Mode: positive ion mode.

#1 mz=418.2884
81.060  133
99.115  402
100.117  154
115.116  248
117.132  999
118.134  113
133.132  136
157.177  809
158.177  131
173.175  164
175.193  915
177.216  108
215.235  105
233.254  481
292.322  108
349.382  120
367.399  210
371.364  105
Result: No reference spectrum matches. Formula: undetermined. Fragments with one fitting formula: 173.175 C8H21N4+, 133.132 C6H17N2O+, 99.115 C7H15+. Retention time: 7.1 min.

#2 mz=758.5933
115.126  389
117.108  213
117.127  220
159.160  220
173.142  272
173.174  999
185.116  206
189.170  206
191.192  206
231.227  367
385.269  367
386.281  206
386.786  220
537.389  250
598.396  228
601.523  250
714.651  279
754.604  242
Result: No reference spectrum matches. Formula: undetermined. Fragments with one fitting formula: 159.160 C7H19N4+, 117.127 C7H17O+. Retention time: 7.1 min.

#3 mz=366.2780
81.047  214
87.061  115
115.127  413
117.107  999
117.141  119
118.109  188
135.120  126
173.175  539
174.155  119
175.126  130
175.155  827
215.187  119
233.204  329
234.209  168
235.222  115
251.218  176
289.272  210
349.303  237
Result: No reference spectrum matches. Formula: undetermined. Fragments with one fitting formula: 173.175 C8H21N4+. Retention time: 7.1 min.

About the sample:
Sample origin: Homo sapiens
Mass spectrometer: maXis
Clinical group: healthy
Time: Week 3
Method: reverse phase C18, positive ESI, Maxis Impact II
Material: skin swab, armpit
Dataset: Lululemon clothes study
Repository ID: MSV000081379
